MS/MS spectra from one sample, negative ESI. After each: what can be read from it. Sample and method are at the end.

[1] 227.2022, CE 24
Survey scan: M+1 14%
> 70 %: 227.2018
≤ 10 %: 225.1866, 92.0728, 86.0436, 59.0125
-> Tentative composition C14H27O2-. RT 7.0 min.

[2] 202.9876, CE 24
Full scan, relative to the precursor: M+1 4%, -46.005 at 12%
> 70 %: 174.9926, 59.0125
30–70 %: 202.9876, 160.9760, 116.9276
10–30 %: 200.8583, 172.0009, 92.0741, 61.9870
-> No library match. Formula: undetermined. Losses from the precursor: CO to 174.9926, C2H2O to 160.9760. RT 7.1 min.

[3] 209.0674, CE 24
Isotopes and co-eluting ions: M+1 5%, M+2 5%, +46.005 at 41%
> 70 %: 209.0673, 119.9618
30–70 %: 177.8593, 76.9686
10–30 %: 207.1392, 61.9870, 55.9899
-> Likely inorganic or metal-containing ion. A better scan would help confirm this. RT 7.1 min.

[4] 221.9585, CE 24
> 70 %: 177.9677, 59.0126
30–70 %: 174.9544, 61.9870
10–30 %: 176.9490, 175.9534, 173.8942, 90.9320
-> Likely inorganic or metal-containing ion. RT 7.1 min.

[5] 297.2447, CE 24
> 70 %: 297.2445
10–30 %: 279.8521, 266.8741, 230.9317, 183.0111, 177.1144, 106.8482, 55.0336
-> Tentative composition C18H33O3-. The spectrum may be mixed. RT 7.1 min.

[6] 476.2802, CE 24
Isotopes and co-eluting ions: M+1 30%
> 70 %: 279.2332 [C18H31O2- (C5H12NO5P lost)]
10–30 %: 476.2762 [precursor], 280.2370, 196.0369, 65.0650
-> A weak lead: LPE 18:2, C23H44NO7P, [M-H]-. A better scan would help confirm this. RT 7.1 min.

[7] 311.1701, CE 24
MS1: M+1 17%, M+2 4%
> 70 %: 311.1697 [precursor]
≤ 10 %: 219.8158, 183.0128 [C8H7O3S- (C9H20 lost)]
-> Tentative composition C17H27O3S-. A better scan would help confirm this. RT 7.2 min.

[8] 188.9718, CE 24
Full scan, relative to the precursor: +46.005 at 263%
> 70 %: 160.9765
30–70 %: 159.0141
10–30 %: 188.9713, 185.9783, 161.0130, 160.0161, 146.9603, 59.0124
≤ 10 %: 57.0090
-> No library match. Formula: undetermined. Losses from the precursor: CO to 160.9765, C2H2O to 146.9603. RT 7.2 min.

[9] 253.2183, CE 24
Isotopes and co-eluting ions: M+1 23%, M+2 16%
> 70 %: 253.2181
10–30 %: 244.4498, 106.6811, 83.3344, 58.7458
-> Tentative composition C16H29O2-. A better scan would help confirm this. RT 7.2 min.

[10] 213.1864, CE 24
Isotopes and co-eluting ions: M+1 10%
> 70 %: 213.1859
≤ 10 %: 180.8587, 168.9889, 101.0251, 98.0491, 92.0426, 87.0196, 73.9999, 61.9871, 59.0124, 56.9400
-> Likely inorganic or metal-containing ion. A better scan would help confirm this. RT 7.2 min.

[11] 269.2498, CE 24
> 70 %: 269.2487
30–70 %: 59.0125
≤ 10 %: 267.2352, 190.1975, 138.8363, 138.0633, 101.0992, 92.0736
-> C17H33O2-; most likely C17H34O2 as [M-H]-. No structure assigned. The spectrum may be mixed. RT 7.2 min.

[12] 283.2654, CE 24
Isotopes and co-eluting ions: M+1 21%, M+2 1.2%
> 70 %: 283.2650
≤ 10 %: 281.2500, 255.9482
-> Composition C18H35O2-; not identified further. A better scan would help confirm this. RT 7.2 min.

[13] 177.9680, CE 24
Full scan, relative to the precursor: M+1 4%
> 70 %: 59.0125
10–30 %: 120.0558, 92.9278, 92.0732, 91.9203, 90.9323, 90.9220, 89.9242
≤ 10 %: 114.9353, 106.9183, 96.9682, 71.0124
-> Likely inorganic or metal-containing ion. RT 7.2 min.

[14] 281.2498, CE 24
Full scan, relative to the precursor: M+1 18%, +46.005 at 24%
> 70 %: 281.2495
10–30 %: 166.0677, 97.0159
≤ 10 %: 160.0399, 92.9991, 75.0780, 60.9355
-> Tentative composition C18H33O2-. RT 7.2 min.

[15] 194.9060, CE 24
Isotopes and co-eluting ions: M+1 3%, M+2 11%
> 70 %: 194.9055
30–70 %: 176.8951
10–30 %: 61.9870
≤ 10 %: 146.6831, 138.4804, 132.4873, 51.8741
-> Likely inorganic or metal-containing ion. A better scan would help confirm this. RT 7.3 min.

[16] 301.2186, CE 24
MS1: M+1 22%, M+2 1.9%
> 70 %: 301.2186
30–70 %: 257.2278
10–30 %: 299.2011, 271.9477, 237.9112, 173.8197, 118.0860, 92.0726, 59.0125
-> C20H29O2-; most likely C20H30O2 as [M-H]-. No structure assigned. RT 7.3 min.

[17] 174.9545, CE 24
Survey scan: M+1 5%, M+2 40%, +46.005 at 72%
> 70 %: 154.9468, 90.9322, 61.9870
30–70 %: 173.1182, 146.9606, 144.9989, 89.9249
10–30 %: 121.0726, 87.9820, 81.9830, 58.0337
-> Likely inorganic or metal-containing ion. RT 7.3 min.

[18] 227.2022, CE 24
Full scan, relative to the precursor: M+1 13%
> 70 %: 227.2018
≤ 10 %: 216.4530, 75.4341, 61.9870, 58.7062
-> Tentative composition C14H27O2-. A better scan would help confirm this. RT 7.4 min.

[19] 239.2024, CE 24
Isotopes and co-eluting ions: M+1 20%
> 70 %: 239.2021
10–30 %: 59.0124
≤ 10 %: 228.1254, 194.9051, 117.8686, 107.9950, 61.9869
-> Tentative composition C15H27O2-. May be an in-source fragment. RT 7.4 min.

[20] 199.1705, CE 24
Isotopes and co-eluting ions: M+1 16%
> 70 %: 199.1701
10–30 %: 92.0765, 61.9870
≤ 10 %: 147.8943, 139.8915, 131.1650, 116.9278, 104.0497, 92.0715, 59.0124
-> Tentative composition C12H23O2-. A better scan would help confirm this. RT 7.4 min.

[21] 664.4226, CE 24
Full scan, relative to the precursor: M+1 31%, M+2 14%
> 70 %: 255.2342 [C16H31O2-], 201.1133 [C10H17O4-]
30–70 %: 554.1060, 452.3585, 125.0960, 86.9707, 82.9749
-> A weak lead: PC 25:1;O2, C33H64NO10P, [M-H]-. A better scan would help confirm this. RT 7.4 min.

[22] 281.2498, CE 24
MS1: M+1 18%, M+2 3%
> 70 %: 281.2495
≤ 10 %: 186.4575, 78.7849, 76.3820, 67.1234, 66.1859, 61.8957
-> Tentative composition C18H33O2-. A better scan would help confirm this. RT 7.4 min.

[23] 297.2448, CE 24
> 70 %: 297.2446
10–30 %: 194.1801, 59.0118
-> Tentative composition C18H33O3-. A better scan would help confirm this. The spectrum may be mixed. RT 7.5 min.

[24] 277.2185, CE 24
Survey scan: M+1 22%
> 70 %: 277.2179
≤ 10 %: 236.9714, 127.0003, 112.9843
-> Tentative composition C18H29O2-. RT 7.5 min.

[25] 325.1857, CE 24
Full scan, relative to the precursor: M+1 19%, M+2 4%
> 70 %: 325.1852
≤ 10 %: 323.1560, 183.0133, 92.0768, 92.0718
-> C18H29O3S-; most likely C18H30O3S as [M-H]-. No structure assigned. RT 7.5 min.

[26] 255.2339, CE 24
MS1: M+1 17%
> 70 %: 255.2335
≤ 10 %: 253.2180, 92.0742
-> Tentative composition C16H31O2-. May be an in-source fragment. RT 7.5 min.

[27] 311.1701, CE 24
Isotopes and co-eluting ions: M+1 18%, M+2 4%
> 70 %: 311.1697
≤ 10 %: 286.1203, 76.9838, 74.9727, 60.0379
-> Tentative composition C17H27O3S-. A better scan would help confirm this. RT 7.5 min.

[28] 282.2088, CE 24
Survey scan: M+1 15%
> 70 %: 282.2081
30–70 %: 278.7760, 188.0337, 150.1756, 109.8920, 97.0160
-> Tentative composition C16H28NO3-. A better scan would help confirm this. RT 7.5 min.

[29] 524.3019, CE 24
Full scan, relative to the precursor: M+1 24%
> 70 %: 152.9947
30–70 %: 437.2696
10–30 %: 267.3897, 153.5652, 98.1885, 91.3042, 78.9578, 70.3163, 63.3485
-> Composition C24H47NO9P-; not identified further. A better scan would help confirm this. RT 7.5 min.

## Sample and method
Sample origin: Homo sapiens
Mass spectrometer: Thermo Q Exactive Orbitrap
Preparation in this study: Cells extracted with cold methanol (2e6 cells/mL), 30 min at -20C, clarified by centrifugation. Reversed-phase UPLC HSS T3, Q Exactive Orbitrap, top10 DDA, positive and negative modes; LipidSearch.
Material: cultured cells
Genotype: IFITM3 overexpression
Strain: THP1
Run details: group: THP1 Oe-IFITM3; chromatography: Reversed phase; ACQUITY UPLC HSS T3 (150 x 2.1mm,1.8um)
Study: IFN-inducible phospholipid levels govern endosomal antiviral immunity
